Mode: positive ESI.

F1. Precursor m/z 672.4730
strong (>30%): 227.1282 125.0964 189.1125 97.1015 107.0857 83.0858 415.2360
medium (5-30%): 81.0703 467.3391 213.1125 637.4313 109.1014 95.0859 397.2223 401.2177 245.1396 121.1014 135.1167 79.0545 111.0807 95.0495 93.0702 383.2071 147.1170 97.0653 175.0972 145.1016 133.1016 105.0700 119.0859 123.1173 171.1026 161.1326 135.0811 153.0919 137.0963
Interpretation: Tentative composition C36H66NO10+. Retention 459 s.
Peak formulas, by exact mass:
  79.0545: C6H7+
  81.0703: C6H9+
  83.0858: C6H11+
  93.0702: C7H9+
  95.0495: C6H7O+
  95.0859: C7H11+
  97.0653: C6H9O+
  97.1015: C7H13+
  105.0700: C8H9+
  107.0857: C8H11+
  109.1014: C8H13+
  111.0807: C7H11O+
  119.0859: C9H11+
  123.1173: C9H15+
  135.1167: C10H15+
  137.0963: C9H13O+
  145.1016: C11H13+
  147.1170: C11H15+
  153.0919: C9H13O2+
  161.1326: C12H17+
  171.1026: C9H15O3+
  175.0972: C8H15O4+
  189.1125: C9H17O4+
  213.1125: C11H17O4+
  227.1282: C12H19O4+
  245.1396: C12H21O5+
  383.2071: C20H31O7+
  397.2223: C21H33O7+
  401.2177: C20H33O8+
  415.2360: C21H35O8+
  467.3391: C27H47O6+
  637.4313: C36H61O9+ (H2O + NH3 lost)

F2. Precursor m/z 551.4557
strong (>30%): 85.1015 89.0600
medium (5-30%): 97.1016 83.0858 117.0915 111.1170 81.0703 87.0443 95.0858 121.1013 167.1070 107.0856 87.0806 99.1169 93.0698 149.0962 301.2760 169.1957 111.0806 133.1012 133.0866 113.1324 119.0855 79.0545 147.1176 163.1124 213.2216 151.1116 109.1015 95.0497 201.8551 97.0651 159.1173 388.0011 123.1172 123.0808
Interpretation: Tentative composition C30H63O8+. This ion alone may not settle the call. (p = 0.72). Retention 461 s.
Peak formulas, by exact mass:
  79.0545: C6H7+
  81.0703: C6H9+
  83.0858: C6H11+
  85.1015: C6H13+
  87.0443: C4H7O2+
  87.0806: C5H11O+
  93.0698: C7H9+
  95.0497: C6H7O+
  95.0858: C7H11+
  97.0651: C6H9O+
  97.1016: C7H13+
  99.1169: C7H15+
  107.0856: C8H11+
  109.1015: C8H13+
  111.0806: C7H11O+
  111.1170: C8H15+
  113.1324: C8H17+
  117.0915: C6H13O2+
  119.0855: C9H11+
  123.1172: C9H15+
  147.1176: C11H15+
  149.0962: C10H13O+
  151.1116: C10H15O+
  159.1173: C12H15+
  163.1124: C11H15O+
  167.1070: C10H15O2+
  169.1957: C12H25+
  213.2216: C14H29O+
  301.2760: C18H37O3+

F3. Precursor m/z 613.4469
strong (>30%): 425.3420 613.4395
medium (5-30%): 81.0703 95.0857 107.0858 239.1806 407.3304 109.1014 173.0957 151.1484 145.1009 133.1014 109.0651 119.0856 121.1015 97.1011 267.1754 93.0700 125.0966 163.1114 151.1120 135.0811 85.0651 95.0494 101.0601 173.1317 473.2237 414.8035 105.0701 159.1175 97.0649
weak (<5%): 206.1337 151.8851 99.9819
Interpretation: Tentative composition C38H61O6+. (p = 0.65). Retention 480 s.
Peak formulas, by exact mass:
  81.0703: C6H9+
  85.0651: C5H9O+
  93.0700: C7H9+
  95.0494: C6H7O+
  95.0857: C7H11+
  97.0649: C6H9O+
  97.1011: C7H13+
  101.0601: C5H9O2+
  105.0701: C8H9+
  107.0858: C8H11+
  109.0651: C7H9O+
  109.1014: C8H13+
  119.0856: C9H11+
  145.1009: C11H13+
  151.1120: C10H15O+
  151.1484: C11H19+
  159.1175: C12H15+
  163.1114: C11H15O+
  173.0957: C12H13O+
  239.1806: C18H23+
  267.1754: C19H23O+
  407.3304: C29H43O+
  425.3420: C29H45O2+

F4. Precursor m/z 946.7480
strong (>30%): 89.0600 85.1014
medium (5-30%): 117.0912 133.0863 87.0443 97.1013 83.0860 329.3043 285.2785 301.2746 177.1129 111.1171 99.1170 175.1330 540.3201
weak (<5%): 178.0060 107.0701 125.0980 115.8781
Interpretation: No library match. Formula: undetermined. By mass alone: 111.1171 C8H15+, 99.1170 C7H15+, 97.1013 C7H13+, 89.0600 C4H9O2+, 87.0443 C4H7O2+, 85.1014 C6H13+, 83.0860 C6H11+. Possible markers: 89.0600 (polyethylene glycol unit). Retention 505 s.

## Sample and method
Study organism: Homo sapiens
Acquired on: Q Exactive
Study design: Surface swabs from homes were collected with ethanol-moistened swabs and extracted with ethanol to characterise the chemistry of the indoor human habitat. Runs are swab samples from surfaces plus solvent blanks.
Material: surface swab
Extract: ethanol
Setting: house
Title: Homechem LCMS data
Tags: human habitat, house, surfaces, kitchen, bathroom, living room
